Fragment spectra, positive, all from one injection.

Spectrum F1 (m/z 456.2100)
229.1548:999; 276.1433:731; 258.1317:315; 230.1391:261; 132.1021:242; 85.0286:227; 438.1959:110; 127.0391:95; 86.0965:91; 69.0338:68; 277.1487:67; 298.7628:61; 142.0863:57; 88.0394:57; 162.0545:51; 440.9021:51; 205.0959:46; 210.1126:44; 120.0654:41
Likely formula C18H33NO12 ([M+H]+, ion C18H34NO12+). This scan alone may not settle the call. Observed at 0.4 min.
Candidates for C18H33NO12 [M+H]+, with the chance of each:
- CC(C)CC(NCC1(O)OC(CO)C(OC2OC(CO)C(O)C(O)C2O)C1O)C(=O)O 7%
- CC(C)CC(NCC1(O)OCC(O)C(OC2OC(CO)C(O)C(O)C2O)C1O)C(=O)O 6%
- not listed 87%
Annotated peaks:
- 69.0338 C4H5O+
- 85.0286 C4H5O2+
- 86.0965 C5H12N+
- 88.0394 C3H6NO2+
- 120.0654 C4H10NO3+
- 127.0391 C6H7O3+
- 132.1021 C6H14NO2+
- 142.0863 C7H12NO2+
- 162.0545 C9H8NO2+
- 210.1126 C11H16NO3+
- 230.1391 C11H20NO4+
- 276.1433 C12H22NO6+
- 438.1959 C18H32NO11+ loss of H2O

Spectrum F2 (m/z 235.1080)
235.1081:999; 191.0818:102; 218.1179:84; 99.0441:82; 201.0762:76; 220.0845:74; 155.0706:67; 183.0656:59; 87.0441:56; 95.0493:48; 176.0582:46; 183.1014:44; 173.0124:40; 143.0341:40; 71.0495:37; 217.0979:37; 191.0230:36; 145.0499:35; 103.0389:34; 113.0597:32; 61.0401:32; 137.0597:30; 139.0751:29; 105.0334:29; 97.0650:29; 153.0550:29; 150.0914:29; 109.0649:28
Likely formula C12H14N2O3 ([M+H]+, ion C12H15N2O3+). Observed at 0.5 min.
Annotated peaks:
- 71.0495 C4H7O+
- 87.0441 C4H7O2+
- 95.0493 C6H7O+
- 97.0650 C6H9O+
- 99.0441 C5H7O2+
- 103.0389 C4H7O3+
- 105.0334 C7H5O+
- 109.0649 C7H9O+
- 113.0597 C6H9O2+
- 137.0597 C8H9O2+ loss of C4H6N2O
- 139.0751 C8H11O2+ loss of C4H4N2O
- 150.0914 C9H12NO+ loss of C3H3NO2
- 153.0550 C8H9O3+ loss of C4H6N2
- 155.0706 C8H11O3+ loss of C4H4N2
- 176.0582 C9H8N2O2+•
- 191.0818 C10H11N2O2+ loss of C2H4O
- 217.0979 C12H13N2O2+ loss of H2O
- 220.0845 C11H12N2O3+•
- 235.1081 C12H15N2O3+ precursor

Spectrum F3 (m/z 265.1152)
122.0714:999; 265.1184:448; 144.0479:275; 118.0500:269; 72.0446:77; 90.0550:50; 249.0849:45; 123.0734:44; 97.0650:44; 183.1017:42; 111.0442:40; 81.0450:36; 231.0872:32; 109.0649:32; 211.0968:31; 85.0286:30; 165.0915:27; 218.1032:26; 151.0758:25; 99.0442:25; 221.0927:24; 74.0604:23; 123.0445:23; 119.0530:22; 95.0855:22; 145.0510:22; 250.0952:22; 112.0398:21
Small ions: 118.0500 C4H8NO3+, 72.0446 C3H6NO+. Observed at 0.5 min.

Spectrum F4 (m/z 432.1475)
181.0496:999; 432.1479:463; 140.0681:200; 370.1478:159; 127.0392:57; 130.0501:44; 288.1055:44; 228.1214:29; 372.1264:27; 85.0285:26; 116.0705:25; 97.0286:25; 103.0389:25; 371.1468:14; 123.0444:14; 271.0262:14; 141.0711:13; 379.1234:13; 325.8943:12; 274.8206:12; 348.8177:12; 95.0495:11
Candidate ion formulas, none certain: C16H27NNaO11+ (score 0.58, explains 87%). If right, neutral C16H27NO11, [M+Na]+. If C16H27NNaO11+: fragment formulas: 370.1478 C15H25NNaO8+, 288.1055 C10H19NNaO7+, 181.0496 C9H9O4+, 140.0681 C5H11NNaO2+, 130.0501 C5H8NO3+, 127.0392 C6H7O3+. Observed at 0.6 min.

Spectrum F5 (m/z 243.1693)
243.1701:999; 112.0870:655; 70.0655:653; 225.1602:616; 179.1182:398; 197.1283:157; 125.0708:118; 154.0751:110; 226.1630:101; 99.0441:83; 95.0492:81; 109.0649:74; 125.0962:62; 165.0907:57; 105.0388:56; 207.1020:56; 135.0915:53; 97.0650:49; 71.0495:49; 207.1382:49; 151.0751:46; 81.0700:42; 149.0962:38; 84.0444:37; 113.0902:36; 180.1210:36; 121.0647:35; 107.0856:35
Precursor loses C2H6O to 197.1283. Small ions: 109.0649 C7H9O+, 107.0856 C8H11+, 97.0650 C6H9O+, 84.0444 C4H6NO+, 81.0700 C6H9+, 71.0495 C4H7O+, 70.0655 C4H8N+. Possible markers: 70.0655 (proline immonium). Observed at 0.6 min.

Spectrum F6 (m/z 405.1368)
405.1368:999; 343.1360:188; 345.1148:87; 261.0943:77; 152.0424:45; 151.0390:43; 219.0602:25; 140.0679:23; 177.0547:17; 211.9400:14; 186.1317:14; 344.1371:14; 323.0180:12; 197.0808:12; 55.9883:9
Likely formula C15H26O11 ([M+Na]+, ion C15H26NaO11+). Another ion of the same compound would help confirm this. Observed at 0.8 min.
Annotated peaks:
- 151.0390 C8H7O3+
- 177.0547 C10H9O3+
- 197.0808 C10H13O4+
- 261.0943 C9H18NaO7+
- 343.1360 C14H24NaO8+ loss of CH2O3
- 345.1148 C13H22NaO9+ loss of C2H4O2
- 405.1368 C15H26NaO11+ precursor

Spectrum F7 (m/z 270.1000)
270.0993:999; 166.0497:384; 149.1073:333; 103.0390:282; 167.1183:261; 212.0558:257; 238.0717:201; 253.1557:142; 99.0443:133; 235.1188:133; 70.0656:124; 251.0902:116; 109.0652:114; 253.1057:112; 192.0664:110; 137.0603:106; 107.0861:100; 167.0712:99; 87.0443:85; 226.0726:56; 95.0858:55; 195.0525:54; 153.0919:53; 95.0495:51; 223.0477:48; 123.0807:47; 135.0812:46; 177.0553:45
Small ions: 167.1183 C9H15N2O+, 167.0712 C9H11O3+, 153.0919 C9H13O2+, 149.1073 C9H13N2+, 137.0603 C8H9O2+, 135.0812 C9H11O+, 109.0652 C7H9O+, 107.0861 C8H11+, 103.0390 C4H7O3+, 99.0443 C5H7O2+, 95.0858 C7H11+, 95.0495 C6H7O+, 87.0443 C4H7O2+, 70.0656 C4H8N+. Possible markers: 70.0656 (proline immonium). Observed at 0.8 min.

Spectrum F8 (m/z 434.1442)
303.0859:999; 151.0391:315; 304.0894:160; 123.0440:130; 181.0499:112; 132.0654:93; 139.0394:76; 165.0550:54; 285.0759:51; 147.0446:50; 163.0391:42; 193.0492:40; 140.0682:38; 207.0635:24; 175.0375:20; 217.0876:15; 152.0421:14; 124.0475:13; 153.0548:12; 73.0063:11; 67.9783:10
Ion formula probably C21H24NO9+. Observed at 1.0 min.
Annotated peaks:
- 123.0440 C7H7O2+
- 132.0654 C5H10NO3+
- 139.0394 C7H7O3+
- 147.0446 C9H7O2+
- 151.0391 C8H7O3+
- 163.0391 C9H7O3+
- 165.0550 C9H9O3+
- 181.0499 C9H9O4+
- 193.0492 C10H9O4+
- 285.0759 C16H13O5+
- 303.0859 C16H15O6+

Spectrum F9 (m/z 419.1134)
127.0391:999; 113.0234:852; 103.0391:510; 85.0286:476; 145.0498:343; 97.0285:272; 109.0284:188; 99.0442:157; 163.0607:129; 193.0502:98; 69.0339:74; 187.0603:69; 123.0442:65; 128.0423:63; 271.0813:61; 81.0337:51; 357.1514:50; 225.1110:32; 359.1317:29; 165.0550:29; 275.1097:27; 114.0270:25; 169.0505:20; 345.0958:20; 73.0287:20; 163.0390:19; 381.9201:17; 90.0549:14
Candidate ion formulas, none certain: C24H19O7+ (score 0.72, explains 92%); C19H24NaO7S+ (score 0.09, explains 92%). If C24H19O7+: main product ions: 193.0502 C10H9O4+, 187.0603 C8H11O5+, 145.0498 C6H9O4+, 127.0391 C6H7O3+, 123.0442 C7H7O2+, 113.0234 C5H5O3+, 109.0284 C6H5O2+, 103.0391 C4H7O3+, 99.0442 C5H7O2+, 97.0285 C5H5O2+, 85.0286 C4H5O2+, 81.0337 C5H5O+, 69.0339 C4H5O+. Observed at 1.3 min.

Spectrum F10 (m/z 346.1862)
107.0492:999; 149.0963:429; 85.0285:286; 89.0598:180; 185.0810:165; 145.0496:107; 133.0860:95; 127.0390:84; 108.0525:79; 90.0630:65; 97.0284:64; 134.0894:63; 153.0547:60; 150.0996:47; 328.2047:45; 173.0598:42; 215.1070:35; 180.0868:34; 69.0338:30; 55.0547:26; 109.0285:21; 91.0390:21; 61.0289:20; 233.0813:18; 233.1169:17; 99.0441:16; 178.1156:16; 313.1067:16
Tentatively Rhododendrin, CC(CCc1ccc(O)cc1)OC1OC(CO)C(O)C(O)C1O or a related isomer (C16H24O7, [M+NH4]+). Observed at 1.6 min.
Candidates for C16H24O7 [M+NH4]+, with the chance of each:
- Rhododendrin, CC(CCc1ccc(O)cc1)OC1OC(CO)C(O)C(O)C1O 67%
- CC(O)CCc1ccc(OC2OC(CO)C(O)C(O)C2O)cc1 6%
- not listed 27%
Annotated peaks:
- 85.0285 C4H5O2+
- 89.0598 C4H9O2+
- 97.0284 C5H5O2+
- 107.0492 C7H7O+
- 127.0390 C6H7O3+
- 133.0860 C6H13O3+
- 145.0496 C6H9O4+
- 149.0963 C10H13O+
- 153.0547 C8H9O3+
- 173.0598 C11H9O2+
- 185.0810 C9H13O4+

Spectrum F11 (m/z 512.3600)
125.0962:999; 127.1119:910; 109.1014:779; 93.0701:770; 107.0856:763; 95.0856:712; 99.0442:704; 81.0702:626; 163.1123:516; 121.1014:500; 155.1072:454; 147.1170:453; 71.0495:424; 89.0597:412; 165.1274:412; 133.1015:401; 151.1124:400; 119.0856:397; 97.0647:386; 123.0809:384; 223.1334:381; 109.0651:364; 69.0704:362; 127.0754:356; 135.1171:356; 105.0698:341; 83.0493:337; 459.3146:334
Candidate ion formulas, none certain: C28H50NO7+ (score 0.34, explains 100%). Small ions: 163.1123 C11H15O+, 155.1072 C9H15O2+, 151.1124 C10H15O+, 147.1170 C11H15+, 135.1171 C10H15+, 133.1015 C10H13+, 127.1119 C8H15O+, 125.0962 C8H13O+, 121.1014 C9H13+, 119.0856 C9H11+, 109.1014 C8H13+, 109.0651 C7H9O+, 107.0856 C8H11+, 105.0698 C8H9+, 99.0442 C5H7O2+, 95.0856 C7H11+, 93.0701 C7H9+, 89.0597 C4H9O2+, 83.0493 C5H7O+, 81.0702 C6H9+, 71.0495 C4H7O+, 69.0704 C5H9+. Possible markers: 89.0597 (polyethylene glycol unit). Observed at 4.0 min.

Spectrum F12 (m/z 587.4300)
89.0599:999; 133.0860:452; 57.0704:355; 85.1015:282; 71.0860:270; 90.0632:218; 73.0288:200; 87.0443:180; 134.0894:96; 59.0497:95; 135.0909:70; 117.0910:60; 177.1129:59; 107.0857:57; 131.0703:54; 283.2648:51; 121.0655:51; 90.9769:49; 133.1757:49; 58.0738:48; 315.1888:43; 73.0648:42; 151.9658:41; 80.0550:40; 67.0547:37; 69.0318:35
Small ions: 135.0909 C8H11N2+, 121.0655 C8H9O+, 107.0857 C8H11+, 89.0599 C4H9O2+, 87.0443 C4H7O2+, 85.1015 C6H13+, 73.0288 C3H5O2+, 71.0860 C5H11+, 59.0497 C3H7O+, 57.0704 C4H9+. Possible markers: 89.0599 (polyethylene glycol unit). Observed at 4.9 min.

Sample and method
Organism or sample type: Homo sapiens
MS platform: Q Exactive
Time: day 2
Material: oral cavity swab
Extract: ethanol-water (9:1)
Method: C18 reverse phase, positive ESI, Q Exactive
